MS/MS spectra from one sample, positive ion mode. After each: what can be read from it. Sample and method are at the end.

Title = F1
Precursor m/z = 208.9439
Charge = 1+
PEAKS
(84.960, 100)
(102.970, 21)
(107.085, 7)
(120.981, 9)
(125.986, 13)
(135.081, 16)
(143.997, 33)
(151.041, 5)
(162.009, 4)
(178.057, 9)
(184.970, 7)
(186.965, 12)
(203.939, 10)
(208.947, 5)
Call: Reads as inorganic or metal-containing ion. (p = 0.80). Observed at 2.5 min.

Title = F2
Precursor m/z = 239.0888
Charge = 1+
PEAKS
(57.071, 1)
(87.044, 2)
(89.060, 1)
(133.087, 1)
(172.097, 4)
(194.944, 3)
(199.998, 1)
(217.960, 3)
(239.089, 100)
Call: Tentative composition C10H16NaO5+. A better scan would help confirm this. Observed at 2.2 min.

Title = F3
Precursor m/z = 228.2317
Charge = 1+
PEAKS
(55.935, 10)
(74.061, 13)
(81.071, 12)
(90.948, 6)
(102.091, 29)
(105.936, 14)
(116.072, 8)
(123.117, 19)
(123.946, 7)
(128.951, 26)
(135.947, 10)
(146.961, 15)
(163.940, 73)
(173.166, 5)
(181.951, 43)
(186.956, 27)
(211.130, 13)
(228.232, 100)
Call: Reads as inorganic or metal-containing ion. (p = 0.80). Observed at 2.2 min.

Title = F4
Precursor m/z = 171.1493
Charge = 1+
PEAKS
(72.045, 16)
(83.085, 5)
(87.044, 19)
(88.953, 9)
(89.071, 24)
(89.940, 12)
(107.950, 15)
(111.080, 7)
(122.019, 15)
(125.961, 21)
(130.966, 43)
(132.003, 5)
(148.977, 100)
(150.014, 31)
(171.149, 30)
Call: Tentative composition C9H19N2O+. A better scan would help confirm this. Much of the strong signal is not assigned to this ion. Observed at 2.5 min.

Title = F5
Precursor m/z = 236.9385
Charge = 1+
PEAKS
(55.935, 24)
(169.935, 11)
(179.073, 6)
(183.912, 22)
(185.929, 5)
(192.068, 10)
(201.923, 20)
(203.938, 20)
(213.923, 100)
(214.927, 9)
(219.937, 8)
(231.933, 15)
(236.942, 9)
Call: Reads as inorganic or metal-containing ion. (p = 0.80). Observed at 2.5 min.

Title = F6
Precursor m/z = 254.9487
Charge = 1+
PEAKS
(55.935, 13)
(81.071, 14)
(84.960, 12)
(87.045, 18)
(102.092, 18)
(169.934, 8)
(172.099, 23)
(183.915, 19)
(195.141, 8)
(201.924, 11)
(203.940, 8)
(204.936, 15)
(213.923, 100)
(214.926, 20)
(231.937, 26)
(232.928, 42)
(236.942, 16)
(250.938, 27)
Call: Reads as inorganic or metal-containing ion. (p = 0.80). Observed at 2.5 min.

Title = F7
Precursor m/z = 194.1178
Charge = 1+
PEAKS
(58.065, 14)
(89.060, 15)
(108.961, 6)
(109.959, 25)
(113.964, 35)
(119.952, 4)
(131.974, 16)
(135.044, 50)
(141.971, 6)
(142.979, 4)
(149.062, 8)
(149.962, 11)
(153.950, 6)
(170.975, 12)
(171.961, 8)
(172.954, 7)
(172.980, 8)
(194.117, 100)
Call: Tentative composition C11H16NO2+. Observed at 2.5 min.

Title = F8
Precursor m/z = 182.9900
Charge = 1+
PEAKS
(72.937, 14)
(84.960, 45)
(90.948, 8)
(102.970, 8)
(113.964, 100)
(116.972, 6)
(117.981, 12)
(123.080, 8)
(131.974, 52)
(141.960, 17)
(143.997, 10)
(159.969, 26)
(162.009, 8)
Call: Reads as inorganic or metal-containing ion. (p = 0.80). Observed at 2.6 min.

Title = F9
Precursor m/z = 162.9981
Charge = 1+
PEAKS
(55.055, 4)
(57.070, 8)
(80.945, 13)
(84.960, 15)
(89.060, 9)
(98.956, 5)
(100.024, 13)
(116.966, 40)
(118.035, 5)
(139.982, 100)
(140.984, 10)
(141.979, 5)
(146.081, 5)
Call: Reads as inorganic or metal-containing ion. (p = 0.80). Observed at 2.4 min.

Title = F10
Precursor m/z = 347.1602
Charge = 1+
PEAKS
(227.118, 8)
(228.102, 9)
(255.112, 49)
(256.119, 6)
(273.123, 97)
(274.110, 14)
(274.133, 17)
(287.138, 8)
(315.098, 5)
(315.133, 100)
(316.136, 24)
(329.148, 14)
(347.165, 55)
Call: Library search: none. Formula candidates: C18H23N2O5+ (score 0.78, explains 76%). Top candidate: [M+H]+ of C18H22N2O5. Under C18H23N2O5+: main product ions: 329.148 C18H21N2O4+, 315.133 C17H19N2O4+, 287.138 C16H19N2O3+, 273.123 C15H17N2O3+, 256.119 C12H18NO5+, 255.112 C15H15N2O2+, 228.102 C14H14NO2+, 227.118 C14H15N2O+. Mass differences fit CH4O to 315.133. Observed at 2.3 min.

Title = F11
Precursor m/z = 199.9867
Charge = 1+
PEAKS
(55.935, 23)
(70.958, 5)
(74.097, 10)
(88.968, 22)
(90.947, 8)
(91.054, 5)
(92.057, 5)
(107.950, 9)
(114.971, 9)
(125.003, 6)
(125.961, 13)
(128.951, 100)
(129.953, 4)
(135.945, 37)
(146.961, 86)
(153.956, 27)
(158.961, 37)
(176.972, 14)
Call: Reads as inorganic or metal-containing ion. (p = 0.80). Observed at 2.2 min.

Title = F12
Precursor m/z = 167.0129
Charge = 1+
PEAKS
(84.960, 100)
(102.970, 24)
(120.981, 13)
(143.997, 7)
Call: Reads as inorganic or metal-containing ion. (p = 0.80). Observed at 2.5 min.

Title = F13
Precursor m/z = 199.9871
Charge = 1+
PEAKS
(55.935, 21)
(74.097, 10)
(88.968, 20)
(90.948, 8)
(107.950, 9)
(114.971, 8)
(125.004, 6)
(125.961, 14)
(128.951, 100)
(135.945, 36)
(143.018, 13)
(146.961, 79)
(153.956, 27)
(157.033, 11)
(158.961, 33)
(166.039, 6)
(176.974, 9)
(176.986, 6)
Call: Reads as inorganic or metal-containing ion. (p = 0.80). Observed at 2.4 min.

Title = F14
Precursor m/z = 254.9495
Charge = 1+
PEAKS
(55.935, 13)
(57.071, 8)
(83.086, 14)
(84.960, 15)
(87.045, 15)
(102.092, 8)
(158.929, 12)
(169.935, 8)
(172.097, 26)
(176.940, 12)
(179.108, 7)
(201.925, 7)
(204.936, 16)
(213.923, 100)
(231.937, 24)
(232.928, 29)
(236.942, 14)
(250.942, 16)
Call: Reads as inorganic or metal-containing ion. (p = 0.80). Observed at 2.6 min.

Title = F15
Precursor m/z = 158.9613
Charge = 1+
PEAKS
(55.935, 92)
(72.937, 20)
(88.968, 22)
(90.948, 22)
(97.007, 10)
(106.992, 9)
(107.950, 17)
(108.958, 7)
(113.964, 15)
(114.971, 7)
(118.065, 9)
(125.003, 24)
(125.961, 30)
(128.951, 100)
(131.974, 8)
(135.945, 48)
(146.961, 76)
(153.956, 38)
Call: Reads as inorganic or metal-containing ion. (p = 0.80). Observed at 2.3 min.

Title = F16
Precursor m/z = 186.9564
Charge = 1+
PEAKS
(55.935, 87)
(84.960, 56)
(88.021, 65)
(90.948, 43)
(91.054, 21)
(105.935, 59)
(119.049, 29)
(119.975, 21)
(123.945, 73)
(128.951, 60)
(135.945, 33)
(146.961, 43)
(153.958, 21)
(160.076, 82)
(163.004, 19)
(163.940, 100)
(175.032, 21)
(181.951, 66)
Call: Reads as inorganic or metal-containing ion. (p = 0.80). Observed at 2.5 min.

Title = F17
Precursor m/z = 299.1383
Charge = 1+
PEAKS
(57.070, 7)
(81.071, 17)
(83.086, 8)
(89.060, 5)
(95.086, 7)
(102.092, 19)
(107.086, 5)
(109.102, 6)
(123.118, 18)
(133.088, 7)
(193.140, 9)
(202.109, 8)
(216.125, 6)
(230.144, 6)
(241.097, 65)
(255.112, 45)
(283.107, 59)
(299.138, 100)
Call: C17H19N2O3+; most likely C17H18N2O3 as [M+H]+. No structure assigned. (p = 0.78). Observed at 2.6 min.
Structure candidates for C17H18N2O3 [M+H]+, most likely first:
  32% COc1c2c(cc3c(C)cc(=O)n(C)c13)c(C)cc(=O)n2C
  4% 1-[2-(2,4-dimethoxyphenyl)-3H-benzimidazol-5-yl]ethanol, COc1ccc(-c2nc3ccc(C(C)O)cc3[nH]2)c(OC)c1
  64% none of these
Peaks:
  299.138 = C17H19N2O3+ (precursor)
  283.107 = C16H15N2O3+ (loss of CH4)
  255.112 = C15H15N2O2+ (loss of C2H4O)
  241.097 = C14H13N2O2+ (loss of C3H6O)
  202.109 = C12H14N2O+•
  107.086 = C8H11+
  95.086 = C7H11+
  83.086 = C6H11+
  81.071 = C6H9+
  57.070 = C4H9+

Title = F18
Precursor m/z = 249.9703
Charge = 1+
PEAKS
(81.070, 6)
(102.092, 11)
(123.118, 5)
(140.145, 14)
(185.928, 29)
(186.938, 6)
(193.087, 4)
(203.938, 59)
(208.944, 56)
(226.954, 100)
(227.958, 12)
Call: Reads as inorganic or metal-containing ion. (p = 0.80). Observed at 2.2 min.

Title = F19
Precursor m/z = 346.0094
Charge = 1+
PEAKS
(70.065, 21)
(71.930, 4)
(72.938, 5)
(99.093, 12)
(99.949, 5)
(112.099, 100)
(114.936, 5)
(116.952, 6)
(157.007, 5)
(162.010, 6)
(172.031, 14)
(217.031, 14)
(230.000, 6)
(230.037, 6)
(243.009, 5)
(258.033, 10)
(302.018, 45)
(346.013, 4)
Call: Likely iron adduct ion: FeC10H14N2O8+. A better scan would help confirm this. (p = 0.67). Observed at 2.6 min.

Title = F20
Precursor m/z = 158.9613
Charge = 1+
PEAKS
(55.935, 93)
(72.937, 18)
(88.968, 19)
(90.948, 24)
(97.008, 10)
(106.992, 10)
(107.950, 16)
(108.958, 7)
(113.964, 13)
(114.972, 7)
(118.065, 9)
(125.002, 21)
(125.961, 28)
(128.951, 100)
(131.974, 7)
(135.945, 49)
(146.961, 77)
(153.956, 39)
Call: Reads as inorganic or metal-containing ion. (p = 0.80). Observed at 2.5 min.

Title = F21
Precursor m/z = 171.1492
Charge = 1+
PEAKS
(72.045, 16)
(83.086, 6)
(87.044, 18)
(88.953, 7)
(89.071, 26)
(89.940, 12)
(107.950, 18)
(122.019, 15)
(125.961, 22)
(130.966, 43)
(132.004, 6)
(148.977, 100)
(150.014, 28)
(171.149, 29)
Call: Tentative composition C9H19N2O+. A better scan would help confirm this. Much of the strong signal is not assigned to this ion. Observed at 2.3 min.

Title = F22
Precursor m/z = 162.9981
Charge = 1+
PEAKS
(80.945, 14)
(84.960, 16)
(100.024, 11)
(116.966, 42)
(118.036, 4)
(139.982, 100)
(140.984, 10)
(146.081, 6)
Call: Reads as inorganic or metal-containing ion. (p = 0.80). Observed at 2.2 min.

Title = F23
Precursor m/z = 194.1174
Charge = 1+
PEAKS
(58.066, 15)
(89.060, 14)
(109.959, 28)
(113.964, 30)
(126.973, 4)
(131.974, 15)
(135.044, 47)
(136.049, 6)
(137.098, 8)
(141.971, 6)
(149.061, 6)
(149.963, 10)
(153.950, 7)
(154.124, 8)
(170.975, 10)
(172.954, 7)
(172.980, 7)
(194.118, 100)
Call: Ion formula C11H16NO2+; adduct and structure open. Observed at 2.3 min.

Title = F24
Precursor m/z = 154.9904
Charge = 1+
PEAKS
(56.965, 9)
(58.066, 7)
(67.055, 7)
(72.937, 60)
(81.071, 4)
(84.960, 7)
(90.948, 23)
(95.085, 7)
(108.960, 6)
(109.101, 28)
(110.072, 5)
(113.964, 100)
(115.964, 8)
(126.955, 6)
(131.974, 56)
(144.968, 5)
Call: Reads as inorganic or metal-containing ion. (p = 0.80). Observed at 2.6 min.

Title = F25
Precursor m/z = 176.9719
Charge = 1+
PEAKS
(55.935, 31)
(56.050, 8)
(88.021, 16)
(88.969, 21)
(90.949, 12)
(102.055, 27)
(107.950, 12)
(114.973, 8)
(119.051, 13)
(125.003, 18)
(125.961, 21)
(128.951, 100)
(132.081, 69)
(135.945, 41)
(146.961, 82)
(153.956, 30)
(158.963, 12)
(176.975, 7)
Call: Reads as inorganic or metal-containing ion. (p = 0.80). Observed at 2.2 min.

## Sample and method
Source: Homo sapiens
Instrument: Q Exactive
Preparation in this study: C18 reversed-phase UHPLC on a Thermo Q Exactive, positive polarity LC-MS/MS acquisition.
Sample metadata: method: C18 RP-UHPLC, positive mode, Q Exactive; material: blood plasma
Project: ONR HumanStudy
